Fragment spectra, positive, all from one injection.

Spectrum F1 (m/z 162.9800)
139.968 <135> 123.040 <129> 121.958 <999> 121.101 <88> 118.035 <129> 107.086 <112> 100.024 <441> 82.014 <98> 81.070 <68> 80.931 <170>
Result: No formula scored well. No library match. Retention 425 s.

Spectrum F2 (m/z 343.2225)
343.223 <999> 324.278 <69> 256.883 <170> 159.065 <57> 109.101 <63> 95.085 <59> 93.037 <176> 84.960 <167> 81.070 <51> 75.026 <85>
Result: Small ions: 109.101 C8H13+, 95.085 C7H11+, 81.070 C6H9+. No formula scored well. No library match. Retention 425 s.

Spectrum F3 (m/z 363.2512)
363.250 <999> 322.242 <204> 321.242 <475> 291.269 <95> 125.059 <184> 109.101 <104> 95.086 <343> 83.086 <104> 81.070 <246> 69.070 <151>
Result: Neutral losses: C2H2O to 321.242. Small ions: 109.101 C8H13+, 95.086 C7H11+, 83.086 C6H11+, 81.070 C6H9+, 69.070 C5H9+. Candidate ion formulas, none certain: C22H35O4+ (89% of fragment height). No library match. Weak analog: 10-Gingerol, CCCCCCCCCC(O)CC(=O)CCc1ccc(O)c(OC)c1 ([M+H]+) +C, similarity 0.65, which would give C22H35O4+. Retention 426 s.

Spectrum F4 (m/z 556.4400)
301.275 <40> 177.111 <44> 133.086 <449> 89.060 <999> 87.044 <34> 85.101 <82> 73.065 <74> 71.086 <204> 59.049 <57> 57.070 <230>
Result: Likely Octaethylene glycol monododecyl ether, CCCCCCCCCCCCOCCOCCOCCOCCOCCOCCOCCOCCO or a close isomer (C28H58O9, [M+NH4]+). Class: Organooxygen compounds. Confidence 0.74. Retention 427 s.
Possible structures for C28H58O9 [M+NH4]+ (probability): Octaethylene glycol monododecyl ether, CCCCCCCCCCCCOCCOCCOCCOCCOCCOCCOCCOCCO (0.74); not listed (0.26)
Fragment ions: 301.275 C18H37O3+; 177.111 C8H17O4+; 133.086 C6H13O3+; 89.060 C4H9O2+; 85.101 C6H13+; 73.065 C4H9O+; 71.086 C5H11+; 59.049 C3H7O+; 57.070 C4H9+

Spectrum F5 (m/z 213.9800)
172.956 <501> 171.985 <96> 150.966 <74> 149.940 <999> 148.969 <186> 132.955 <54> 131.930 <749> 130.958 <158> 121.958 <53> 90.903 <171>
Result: Reads as inorganic or metal-containing ion. Confidence 0.80. Retention 428 s.

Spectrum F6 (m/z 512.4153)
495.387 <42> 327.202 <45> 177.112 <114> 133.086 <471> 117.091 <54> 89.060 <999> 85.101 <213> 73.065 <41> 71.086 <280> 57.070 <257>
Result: Tentatively Dodecylheptaglycol, CCCCCCCCCCCCOCCOCCOCCOCCOCCOCCOCCO or a related isomer (C26H54O8, [M+NH4]+). Class: Organooxygen compounds. Confidence 0.53. Retention 428 s.
Possible structures for C26H54O8 [M+NH4]+ (probability): Dodecylheptaglycol, CCCCCCCCCCCCOCCOCCOCCOCCOCCOCCOCCO (0.53); not listed (0.47)
Fragment ions: 327.202 C14H31O8+; 177.112 C8H17O4+; 133.086 C6H13O3+; 117.091 C6H13O2+; 89.060 C4H9O2+; 85.101 C6H13+; 73.065 C4H9O+; 71.086 C5H11+; 57.070 C4H9+

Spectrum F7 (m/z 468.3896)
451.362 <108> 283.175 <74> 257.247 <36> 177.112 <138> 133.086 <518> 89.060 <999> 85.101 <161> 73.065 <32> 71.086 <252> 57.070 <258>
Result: Tentatively Hexaethylene glycol monododecyl ether, CCCCCCCCCCCCOCCOCCOCCOCCOCCOCCO or a related isomer (C24H50O7, [M+NH4]+). Class: Organooxygen compounds. Confidence 0.57. Retention 429 s.
Possible structures for C24H50O7 [M+NH4]+ (probability): Hexaethylene glycol monododecyl ether, CCCCCCCCCCCCOCCOCCOCCOCCOCCOCCO (0.57); not listed (0.43)
Fragment ions: 451.362 C24H51O7+ loss of NH3; 283.175 C12H27O7+; 85.101 C6H13+; 71.086 C5H11+; 57.070 C4H9+

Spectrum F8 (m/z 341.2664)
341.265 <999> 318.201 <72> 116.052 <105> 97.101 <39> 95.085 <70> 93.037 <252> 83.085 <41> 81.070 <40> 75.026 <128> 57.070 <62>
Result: Ion formula probably C18H38NaO4+. This ion alone may not settle the call. Retention 430 s.

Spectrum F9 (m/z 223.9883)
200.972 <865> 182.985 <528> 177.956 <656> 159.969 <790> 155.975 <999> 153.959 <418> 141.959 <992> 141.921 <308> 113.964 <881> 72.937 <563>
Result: Reads as inorganic or metal-containing ion. Confidence 0.80. Retention 430 s.

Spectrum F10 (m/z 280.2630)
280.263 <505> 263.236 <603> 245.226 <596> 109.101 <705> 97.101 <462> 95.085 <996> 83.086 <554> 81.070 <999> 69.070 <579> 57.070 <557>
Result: Ion formula C18H34NO+; adduct and structure open. Class: Fatty Acyls. Confidence 1.00. Retention 431 s.
Fragment ions: 280.263 C18H34NO+ precursor; 263.236 C18H31O+ loss of NH3; 245.226 C18H29+ loss of H2O + NH3; 109.101 C8H13+; 97.101 C7H13+; 95.085 C7H11+; 83.086 C6H11+; 81.070 C6H9+; 69.070 C5H9+; 57.070 C4H9+

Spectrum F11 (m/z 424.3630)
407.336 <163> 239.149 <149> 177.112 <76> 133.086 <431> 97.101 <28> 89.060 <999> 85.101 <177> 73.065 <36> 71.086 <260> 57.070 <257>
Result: Tentatively Laureth-5, CCCCCCCCCCCCOCCOCCOCCOCCOCCO or a related isomer (C22H46O6, [M+NH4]+). Class: Organooxygen compounds. Confidence 0.69. Retention 431 s.
Possible structures for C22H46O6 [M+NH4]+ (probability): Laureth-5, CCCCCCCCCCCCOCCOCCOCCOCCOCCO (0.69); CCCCCC(C)CCCCCOCCOCCOCCOCCOCCO (0.07); CCCCCCCCC(C)CCOCCOCCOCCOCCOCCO (0.06); CCCCCCC(C)CCCCOCCOCCOCCOCCOCCO (0.03); not listed (0.15)
Fragment ions: 407.336 C22H47O6+ loss of NH3; 239.149 C10H23O6+; 85.101 C6H13+; 71.086 C5H11+; 57.070 C4H9+

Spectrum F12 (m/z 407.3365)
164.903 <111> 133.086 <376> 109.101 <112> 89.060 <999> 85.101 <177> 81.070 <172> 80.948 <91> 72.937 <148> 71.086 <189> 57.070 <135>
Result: Likely Laureth-5, CCCCCCCCCCCCOCCOCCOCCOCCOCCO or a close isomer (C22H46O6, [M+H]+). Class: Organooxygen compounds. Confidence 0.85. Retention 431 s.
Possible structures for C22H46O6 [M+H]+ (probability): Laureth-5, CCCCCCCCCCCCOCCOCCOCCOCCOCCO (0.85); not listed (0.15)
Fragment ions: 109.101 C8H13+; 85.101 C6H13+; 81.070 C6H9+; 71.086 C5H11+; 57.070 C4H9+

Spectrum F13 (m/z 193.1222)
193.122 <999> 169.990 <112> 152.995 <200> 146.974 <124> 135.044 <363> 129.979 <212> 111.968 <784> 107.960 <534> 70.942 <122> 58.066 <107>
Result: Ion formula probably C12H17O2+. May be an in-source fragment. Much of the strong signal is not assigned to this ion. Retention 432 s.

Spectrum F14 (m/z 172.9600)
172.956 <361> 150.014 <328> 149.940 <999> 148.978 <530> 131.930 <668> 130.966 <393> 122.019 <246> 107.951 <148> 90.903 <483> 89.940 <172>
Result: Reads as inorganic or metal-containing ion. Confidence 0.80. Retention 433 s.

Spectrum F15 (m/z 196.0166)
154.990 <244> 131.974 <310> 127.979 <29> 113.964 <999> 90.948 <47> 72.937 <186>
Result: Reads as inorganic or metal-containing ion. Confidence 0.80. Retention 434 s.

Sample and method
Sample origin: Mus musculus
Mass spectrometer: Q Exactive
Strain: C57BL/6N
Treatment: sleep deprivation
Material: serum
Extract: methanol-water (4:1)
Method: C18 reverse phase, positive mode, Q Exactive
Dataset: ONR Primary - plasma
